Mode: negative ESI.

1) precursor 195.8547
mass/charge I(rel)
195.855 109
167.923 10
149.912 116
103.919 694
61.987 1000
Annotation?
Likely inorganic or metal-containing ion. It comes off at 10.3 min. Energy setting: 30.

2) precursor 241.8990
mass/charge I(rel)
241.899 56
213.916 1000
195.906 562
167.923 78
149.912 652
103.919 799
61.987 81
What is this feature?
Likely inorganic or metal-containing ion. It comes off at 10.4 min. Energy setting: 30.

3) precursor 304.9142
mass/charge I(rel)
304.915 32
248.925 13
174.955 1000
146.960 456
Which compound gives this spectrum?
Likely inorganic or metal-containing ion. This scan alone may not settle the call. It comes off at 10.3 min. Energy setting: 30.

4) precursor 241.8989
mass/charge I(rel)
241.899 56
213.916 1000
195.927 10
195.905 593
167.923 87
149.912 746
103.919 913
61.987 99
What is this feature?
Likely inorganic or metal-containing ion. It comes off at 10.3 min. Energy setting: 30.

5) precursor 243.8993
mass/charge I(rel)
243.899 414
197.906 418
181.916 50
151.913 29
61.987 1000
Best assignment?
Likely inorganic or metal-containing ion. This scan alone may not settle the call. It comes off at 10.3 min. Energy setting: 30.

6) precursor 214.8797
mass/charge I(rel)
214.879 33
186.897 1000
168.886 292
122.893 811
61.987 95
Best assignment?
Likely inorganic or metal-containing ion. It comes off at 10.3 min. Energy setting: 30.

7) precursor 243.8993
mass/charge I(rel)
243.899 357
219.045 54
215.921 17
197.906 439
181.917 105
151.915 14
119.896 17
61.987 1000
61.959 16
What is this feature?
Likely inorganic or metal-containing ion. This scan alone may not settle the call. It comes off at 10.4 min. Energy setting: 30.

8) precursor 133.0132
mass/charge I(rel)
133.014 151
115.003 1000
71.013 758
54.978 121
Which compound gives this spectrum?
Ion formula C4H5O5-; adduct and structure open. This scan alone may not settle the call. It comes off at 10.4 min. Energy setting: 30.
Assigned peaks: 71.013: C3H3O2- loss of CH2O3; 115.003: C4H3O4- loss of H2O; 133.014: C4H5O5- precursor

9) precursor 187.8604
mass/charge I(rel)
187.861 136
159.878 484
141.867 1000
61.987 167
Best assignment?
Likely inorganic or metal-containing ion. It comes off at 10.3 min. Energy setting: 30.

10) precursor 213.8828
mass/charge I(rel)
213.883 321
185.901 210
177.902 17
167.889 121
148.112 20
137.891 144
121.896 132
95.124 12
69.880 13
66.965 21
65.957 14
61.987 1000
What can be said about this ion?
Likely inorganic or metal-containing ion. It comes off at 10.4 min. Energy setting: 30.

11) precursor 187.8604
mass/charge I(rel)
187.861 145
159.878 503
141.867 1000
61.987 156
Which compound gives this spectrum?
Likely inorganic or metal-containing ion. It comes off at 10.4 min. Energy setting: 30.

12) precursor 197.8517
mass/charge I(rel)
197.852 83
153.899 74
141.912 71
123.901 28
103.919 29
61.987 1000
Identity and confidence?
Likely inorganic or metal-containing ion. It comes off at 10.4 min. Energy setting: 30.

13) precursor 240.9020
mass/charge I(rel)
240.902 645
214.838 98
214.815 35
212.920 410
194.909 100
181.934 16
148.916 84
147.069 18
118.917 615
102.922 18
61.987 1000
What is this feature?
Likely inorganic or metal-containing ion. It comes off at 10.4 min. Energy setting: 30.

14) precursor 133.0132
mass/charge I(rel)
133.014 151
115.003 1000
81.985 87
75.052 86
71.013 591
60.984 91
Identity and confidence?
Tentative composition C4H5O5-. This scan alone may not settle the call. It comes off at 10.3 min. Energy setting: 30.
Assigned peaks: 71.013: C3H3O2- loss of CH2O3; 115.003: C4H3O4- loss of H2O; 133.014: C4H5O5- precursor

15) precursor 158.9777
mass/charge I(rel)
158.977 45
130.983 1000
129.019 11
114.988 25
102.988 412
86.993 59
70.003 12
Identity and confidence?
Reads as magnesium adduct ion (MgC3H3O6-). It comes off at 10.4 min. Energy setting: 30.

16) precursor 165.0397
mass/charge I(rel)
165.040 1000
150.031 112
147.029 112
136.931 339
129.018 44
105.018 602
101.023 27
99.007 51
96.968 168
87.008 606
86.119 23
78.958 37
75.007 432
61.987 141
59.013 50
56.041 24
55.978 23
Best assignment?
Tentative composition C5H9O6-. This scan alone may not settle the call. It comes off at 10.3 min. Energy setting: 30.
Assigned peaks: 59.013: C2H3O2- loss of C3H6O4; 75.007: C2H3O3- loss of C3H6O3; 87.008: C3H3O3- loss of C2H6O3; 99.007: C4H3O3- loss of CH6O3; 101.023: C4H5O3- loss of CH2O2 + H2O; 105.018: C3H5O4- loss of C2H4O2; 129.018: C5H5O4- loss of 2 H2O; 147.029: C5H7O5- loss of H2O; 165.040: C5H9O6- precursor

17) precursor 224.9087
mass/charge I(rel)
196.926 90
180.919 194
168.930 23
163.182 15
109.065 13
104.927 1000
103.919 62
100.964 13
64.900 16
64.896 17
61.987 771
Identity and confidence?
Likely inorganic or metal-containing ion. It comes off at 10.4 min. Energy setting: 30.

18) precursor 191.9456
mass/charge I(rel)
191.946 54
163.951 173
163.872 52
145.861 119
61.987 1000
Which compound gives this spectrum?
Likely inorganic or metal-containing ion. It comes off at 10.4 min. Energy setting: 30.

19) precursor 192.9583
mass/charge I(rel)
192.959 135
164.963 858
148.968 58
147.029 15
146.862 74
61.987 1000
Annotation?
Likely inorganic or metal-containing ion. This scan alone may not settle the call. It comes off at 10.3 min. Energy setting: 30.

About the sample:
Organism: Arabidopsis thaliana
Instrument: Thermo Q Exactive HF hybrid Orbitrap
Sample: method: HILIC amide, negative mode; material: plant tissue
Dataset: Arabidopsis Nit1 knockout metabolomics
Repository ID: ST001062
